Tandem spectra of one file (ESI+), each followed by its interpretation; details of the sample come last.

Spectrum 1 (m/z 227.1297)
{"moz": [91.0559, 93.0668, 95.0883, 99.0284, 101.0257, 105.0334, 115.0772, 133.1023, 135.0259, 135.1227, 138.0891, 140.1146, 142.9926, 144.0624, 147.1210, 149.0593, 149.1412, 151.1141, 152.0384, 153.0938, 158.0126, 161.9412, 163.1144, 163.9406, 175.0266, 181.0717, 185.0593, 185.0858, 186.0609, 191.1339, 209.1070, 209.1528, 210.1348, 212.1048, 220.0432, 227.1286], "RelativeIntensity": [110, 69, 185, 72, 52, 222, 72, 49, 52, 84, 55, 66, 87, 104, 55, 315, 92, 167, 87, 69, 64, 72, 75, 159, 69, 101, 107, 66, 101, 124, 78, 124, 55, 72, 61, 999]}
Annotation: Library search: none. No formula scored well. Mass differences fit CH2O2 + H2O to 163.1144, C5H8O4 to 95.0883. Retention time: 3.5 min.

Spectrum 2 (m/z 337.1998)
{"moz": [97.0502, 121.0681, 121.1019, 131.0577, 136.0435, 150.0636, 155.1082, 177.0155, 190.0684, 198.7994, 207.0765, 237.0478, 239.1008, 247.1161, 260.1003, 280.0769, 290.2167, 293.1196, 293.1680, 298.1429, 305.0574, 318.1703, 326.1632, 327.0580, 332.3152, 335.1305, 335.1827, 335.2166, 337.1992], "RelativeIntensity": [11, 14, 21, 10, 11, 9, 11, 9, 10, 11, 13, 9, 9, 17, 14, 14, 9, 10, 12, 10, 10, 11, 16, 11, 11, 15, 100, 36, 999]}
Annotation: Tentative composition C15H25N6O3+. A better scan would help confirm this. Retention time: 3.6 min.

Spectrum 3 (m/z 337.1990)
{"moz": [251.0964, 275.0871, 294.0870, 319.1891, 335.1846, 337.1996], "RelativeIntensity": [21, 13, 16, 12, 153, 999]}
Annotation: Tentative composition C15H25N6O3+. A better scan would help confirm this. Retention time: 3.6 min.

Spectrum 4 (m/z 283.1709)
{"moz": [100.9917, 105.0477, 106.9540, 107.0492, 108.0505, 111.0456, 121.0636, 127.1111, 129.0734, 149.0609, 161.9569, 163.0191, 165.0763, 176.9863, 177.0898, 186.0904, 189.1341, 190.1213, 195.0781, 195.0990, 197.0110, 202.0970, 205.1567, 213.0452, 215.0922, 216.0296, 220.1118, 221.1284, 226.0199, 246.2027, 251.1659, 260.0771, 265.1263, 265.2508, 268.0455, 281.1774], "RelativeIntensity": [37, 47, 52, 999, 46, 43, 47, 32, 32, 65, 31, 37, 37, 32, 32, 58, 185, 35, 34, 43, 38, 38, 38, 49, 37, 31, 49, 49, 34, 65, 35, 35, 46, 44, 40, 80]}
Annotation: Tentative composition C19H23O2+. A better scan would help confirm this. Retention time: 3.6 min.
Assigned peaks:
- 121.0636: C8H9O+
- 107.0492: C7H7O+

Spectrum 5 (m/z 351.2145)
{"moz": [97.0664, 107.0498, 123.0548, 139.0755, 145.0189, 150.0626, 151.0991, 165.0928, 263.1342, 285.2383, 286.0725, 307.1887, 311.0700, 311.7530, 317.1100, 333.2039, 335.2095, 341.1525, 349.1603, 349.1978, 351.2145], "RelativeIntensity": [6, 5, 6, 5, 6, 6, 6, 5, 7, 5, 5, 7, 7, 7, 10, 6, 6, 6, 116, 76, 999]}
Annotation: Tentative composition C20H31O5+. A better scan would help confirm this. Retention time: 3.6 min.

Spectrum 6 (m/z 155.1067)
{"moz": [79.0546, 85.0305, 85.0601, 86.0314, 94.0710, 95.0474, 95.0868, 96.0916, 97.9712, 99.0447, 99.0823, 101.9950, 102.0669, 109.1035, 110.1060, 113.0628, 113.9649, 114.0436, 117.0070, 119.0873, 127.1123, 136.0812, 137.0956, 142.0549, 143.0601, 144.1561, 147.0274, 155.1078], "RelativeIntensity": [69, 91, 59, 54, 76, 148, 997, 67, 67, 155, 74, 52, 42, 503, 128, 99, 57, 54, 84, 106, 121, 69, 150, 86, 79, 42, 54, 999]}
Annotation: Composition C9H15O2+; not identified further. A better scan would help confirm this. Retention time: 3.6 min.

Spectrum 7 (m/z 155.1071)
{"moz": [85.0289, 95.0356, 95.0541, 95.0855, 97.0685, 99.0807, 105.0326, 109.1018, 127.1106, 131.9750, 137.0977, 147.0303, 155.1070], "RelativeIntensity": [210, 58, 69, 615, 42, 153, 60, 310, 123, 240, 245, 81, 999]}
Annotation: C9H15O2+; most likely C9H14O2 as [M+H]+. No structure assigned. A better scan would help confirm this. Retention time: 3.6 min.
Assigned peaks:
- 155.1070: C9H15O2+ precursor
- 127.1106: C8H15O+ (loss of CO)
- 109.1018: C8H13+ (loss of CH2O2)
- 99.0807: C6H11O+ (loss of C3H4O)
- 95.0855: C7H11+ (loss of C2H4O2)
- 85.0289: C4H5O2+ (loss of C5H10)

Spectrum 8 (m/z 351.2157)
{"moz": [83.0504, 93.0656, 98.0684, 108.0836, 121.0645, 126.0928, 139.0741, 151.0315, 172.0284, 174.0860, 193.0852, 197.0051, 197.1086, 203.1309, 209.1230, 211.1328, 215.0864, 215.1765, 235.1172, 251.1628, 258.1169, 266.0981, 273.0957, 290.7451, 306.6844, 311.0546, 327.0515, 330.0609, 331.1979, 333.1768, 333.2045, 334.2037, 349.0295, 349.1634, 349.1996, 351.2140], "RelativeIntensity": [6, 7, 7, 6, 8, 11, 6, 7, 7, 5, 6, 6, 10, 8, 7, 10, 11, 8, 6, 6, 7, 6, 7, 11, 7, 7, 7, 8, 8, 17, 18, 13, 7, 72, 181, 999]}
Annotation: Tentative composition C20H31O5+. A better scan would help confirm this. Retention time: 3.6 min.

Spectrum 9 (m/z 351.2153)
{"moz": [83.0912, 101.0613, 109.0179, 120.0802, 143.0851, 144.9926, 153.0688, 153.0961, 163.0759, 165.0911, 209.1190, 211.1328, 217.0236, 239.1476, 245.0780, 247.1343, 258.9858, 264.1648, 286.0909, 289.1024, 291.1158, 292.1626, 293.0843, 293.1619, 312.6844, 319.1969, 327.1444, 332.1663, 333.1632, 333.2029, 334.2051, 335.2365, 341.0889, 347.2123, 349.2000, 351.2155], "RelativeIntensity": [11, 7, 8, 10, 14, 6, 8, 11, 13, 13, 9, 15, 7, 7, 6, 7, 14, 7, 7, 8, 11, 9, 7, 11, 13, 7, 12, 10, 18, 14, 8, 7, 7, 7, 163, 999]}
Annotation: Tentative composition C18H32NaO5+. A better scan would help confirm this. Retention time: 3.6 min.

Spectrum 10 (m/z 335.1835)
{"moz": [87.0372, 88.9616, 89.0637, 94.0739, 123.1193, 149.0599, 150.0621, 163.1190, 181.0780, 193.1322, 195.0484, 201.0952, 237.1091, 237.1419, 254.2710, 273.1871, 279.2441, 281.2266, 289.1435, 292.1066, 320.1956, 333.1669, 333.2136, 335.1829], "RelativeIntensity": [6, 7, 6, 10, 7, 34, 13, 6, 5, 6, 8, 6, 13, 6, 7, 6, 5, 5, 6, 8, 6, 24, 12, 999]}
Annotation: Tentative composition C17H28NaO5+. Another ion of the same compound would help confirm this. Retention time: 3.7 min.

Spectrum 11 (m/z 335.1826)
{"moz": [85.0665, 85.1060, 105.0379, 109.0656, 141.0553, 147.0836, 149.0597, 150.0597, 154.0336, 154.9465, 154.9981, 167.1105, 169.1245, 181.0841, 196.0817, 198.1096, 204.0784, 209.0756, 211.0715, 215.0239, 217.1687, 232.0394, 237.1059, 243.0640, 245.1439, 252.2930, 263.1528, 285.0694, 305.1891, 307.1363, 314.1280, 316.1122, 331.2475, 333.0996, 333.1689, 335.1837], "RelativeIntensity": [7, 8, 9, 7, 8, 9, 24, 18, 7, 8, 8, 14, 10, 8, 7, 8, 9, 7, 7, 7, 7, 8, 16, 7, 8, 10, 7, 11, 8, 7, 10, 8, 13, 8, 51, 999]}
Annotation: Tentative composition C17H28NaO5+. Another ion of the same compound would help confirm this. Retention time: 3.7 min.

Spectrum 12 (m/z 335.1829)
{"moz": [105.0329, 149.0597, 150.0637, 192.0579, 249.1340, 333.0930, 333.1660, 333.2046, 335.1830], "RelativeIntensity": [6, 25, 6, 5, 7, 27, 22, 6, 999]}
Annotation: Composition C17H28NaO5+; not identified further. Another ion of the same compound would help confirm this. Retention time: 3.7 min.

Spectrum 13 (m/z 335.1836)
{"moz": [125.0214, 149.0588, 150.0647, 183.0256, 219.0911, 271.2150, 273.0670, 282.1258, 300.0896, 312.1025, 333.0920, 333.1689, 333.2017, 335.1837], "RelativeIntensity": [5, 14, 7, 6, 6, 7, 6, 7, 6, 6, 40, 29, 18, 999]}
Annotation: Tentative composition C17H28NaO5+. Another ion of the same compound would help confirm this. Retention time: 3.7 min.

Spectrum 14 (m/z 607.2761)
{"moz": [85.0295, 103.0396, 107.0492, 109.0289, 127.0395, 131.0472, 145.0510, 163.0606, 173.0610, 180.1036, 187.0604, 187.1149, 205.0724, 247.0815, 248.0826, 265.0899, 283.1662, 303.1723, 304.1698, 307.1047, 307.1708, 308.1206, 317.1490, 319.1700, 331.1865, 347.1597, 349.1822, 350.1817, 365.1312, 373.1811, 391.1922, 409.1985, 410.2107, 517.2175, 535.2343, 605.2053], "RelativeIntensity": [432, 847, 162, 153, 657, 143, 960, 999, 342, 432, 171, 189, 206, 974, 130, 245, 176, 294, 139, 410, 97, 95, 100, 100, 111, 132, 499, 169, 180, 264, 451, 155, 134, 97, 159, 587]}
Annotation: Composition C31H43O12+; not identified further. A better scan would help confirm this. Retention time: 3.7 min.

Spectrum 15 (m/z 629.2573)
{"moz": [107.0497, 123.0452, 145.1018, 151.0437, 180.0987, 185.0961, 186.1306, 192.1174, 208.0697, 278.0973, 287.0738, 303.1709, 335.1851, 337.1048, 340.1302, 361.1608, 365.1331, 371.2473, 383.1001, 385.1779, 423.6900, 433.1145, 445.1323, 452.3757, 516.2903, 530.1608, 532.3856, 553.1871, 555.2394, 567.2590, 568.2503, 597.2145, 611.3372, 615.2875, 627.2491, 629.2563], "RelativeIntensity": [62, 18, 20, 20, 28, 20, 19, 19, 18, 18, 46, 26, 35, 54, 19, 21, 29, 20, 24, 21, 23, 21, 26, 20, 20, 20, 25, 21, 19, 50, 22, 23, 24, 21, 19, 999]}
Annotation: C31H42NaO12+; most likely C31H42O12 as [M+Na]+. No structure assigned. Another ion of the same compound would help confirm this. Retention time: 3.7 min.
Assigned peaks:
- 567.2590: C30H40NaO9+ (loss of CH2O3)
- 433.1145: C21H21O10+
- 385.1779: C24H26NaO3+
- 361.1608: C18H26NaO6+
- 340.1302: C20H20O5+•
- 335.1851: C19H27O5+
- 303.1709: C20H24NaO+
- 287.0738: C10H16NaO8+
- 185.0961: C13H13O+
- 145.1018: C11H13+
- 107.0497: C7H7O+

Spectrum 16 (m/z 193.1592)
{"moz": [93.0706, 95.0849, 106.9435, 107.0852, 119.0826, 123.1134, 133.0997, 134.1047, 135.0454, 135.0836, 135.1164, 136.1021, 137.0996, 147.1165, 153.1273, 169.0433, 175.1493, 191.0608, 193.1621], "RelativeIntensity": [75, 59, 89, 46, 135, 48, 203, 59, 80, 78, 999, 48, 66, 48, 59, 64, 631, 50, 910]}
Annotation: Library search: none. No formula scored well. Mass differences fit H2O to 175.1493. Low-mass fragments fit 153.1273 C10H17O+, 135.1164 C10H15+, 95.0849 C7H11+, 93.0706 C7H9+. Retention time: 3.7 min.

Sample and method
Source: Homo sapiens
Mass spectrometer: maXis
Material: feces
Study: Danone fermentation study
